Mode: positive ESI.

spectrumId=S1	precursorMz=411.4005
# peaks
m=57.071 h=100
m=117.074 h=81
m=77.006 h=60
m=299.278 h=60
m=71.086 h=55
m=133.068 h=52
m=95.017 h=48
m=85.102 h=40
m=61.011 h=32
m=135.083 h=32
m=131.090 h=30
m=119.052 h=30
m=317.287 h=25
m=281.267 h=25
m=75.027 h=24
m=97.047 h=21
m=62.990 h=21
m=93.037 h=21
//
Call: By mass alone: 85.102 C6H13+, 71.086 C5H11+. RT 2.8 min. Energy setting: 30.

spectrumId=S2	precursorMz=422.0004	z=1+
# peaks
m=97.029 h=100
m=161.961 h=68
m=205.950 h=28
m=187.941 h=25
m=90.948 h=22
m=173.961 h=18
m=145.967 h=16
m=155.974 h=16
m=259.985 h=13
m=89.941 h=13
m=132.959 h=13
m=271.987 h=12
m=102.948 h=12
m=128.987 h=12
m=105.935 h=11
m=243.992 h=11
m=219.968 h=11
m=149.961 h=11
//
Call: Reads as inorganic or metal-containing ion. RT 2.2 min. Energy setting: 30.

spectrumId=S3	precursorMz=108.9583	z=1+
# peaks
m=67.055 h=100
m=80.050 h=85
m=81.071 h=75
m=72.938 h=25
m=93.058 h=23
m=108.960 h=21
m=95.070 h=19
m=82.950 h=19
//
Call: Mass differences fit 2 H2O to 72.938. RT 2.4 min. Energy setting: 30.

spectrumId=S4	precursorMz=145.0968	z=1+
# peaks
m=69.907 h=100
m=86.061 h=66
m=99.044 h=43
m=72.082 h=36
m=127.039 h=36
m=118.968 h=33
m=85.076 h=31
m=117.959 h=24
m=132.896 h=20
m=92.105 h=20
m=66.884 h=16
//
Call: Ion formula probably C6H13N2O2+. Some main peaks are unassigned, so the spectrum may be mixed. RT 2.2 min. Energy setting: 30.

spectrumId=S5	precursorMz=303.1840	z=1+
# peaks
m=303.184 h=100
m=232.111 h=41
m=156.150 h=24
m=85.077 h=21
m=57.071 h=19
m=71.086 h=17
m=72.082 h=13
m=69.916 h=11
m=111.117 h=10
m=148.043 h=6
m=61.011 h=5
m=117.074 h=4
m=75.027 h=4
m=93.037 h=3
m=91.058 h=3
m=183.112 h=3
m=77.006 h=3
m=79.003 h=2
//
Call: By mass alone: 156.150 C8H18N3+, 111.117 C8H15+, 85.077 C4H9N2+, 71.086 C5H11+. RT 2.3 min. Energy setting: 30.

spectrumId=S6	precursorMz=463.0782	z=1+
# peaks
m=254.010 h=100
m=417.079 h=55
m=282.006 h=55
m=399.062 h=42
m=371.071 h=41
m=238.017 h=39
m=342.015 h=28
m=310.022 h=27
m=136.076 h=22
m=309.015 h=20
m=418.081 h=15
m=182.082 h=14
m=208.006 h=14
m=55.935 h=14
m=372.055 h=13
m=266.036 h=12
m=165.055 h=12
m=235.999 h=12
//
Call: By mass alone: 136.076 C8H10NO+. Commonly read as 136.076 (tyrosine immonium), though other structures fit. RT 2.3 min. Energy setting: 30.

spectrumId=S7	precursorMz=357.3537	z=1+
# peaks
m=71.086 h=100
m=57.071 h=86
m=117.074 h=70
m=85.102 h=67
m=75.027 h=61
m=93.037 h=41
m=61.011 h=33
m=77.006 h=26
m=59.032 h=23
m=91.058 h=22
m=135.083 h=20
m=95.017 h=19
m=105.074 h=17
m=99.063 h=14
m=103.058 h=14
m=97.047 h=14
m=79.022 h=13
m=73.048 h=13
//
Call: By mass alone: 85.102 C6H13+, 71.086 C5H11+. RT 3.0 min. Energy setting: 30.

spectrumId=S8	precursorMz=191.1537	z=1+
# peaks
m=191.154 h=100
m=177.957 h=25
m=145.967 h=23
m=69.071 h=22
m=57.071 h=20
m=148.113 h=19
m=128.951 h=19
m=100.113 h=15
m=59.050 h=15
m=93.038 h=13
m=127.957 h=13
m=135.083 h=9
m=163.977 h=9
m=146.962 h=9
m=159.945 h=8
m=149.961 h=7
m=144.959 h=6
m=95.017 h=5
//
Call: By mass alone: 148.113 C10H14N+, 69.071 C5H9+. RT 3.6 min. Energy setting: 30.

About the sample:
Organism or sample type: Homo sapiens
Acquired on: Agilent 6545 QTOF
Sample metadata: strain: MDA-MB-231; genotype: control (empty vector); extract: 80% methanol; material: breast cancer cells; chromatography: Reversed phase; Agilent InfityLab Poroshell 120 SB-C18 (100 x 2.1mm, 2.7um)
Project: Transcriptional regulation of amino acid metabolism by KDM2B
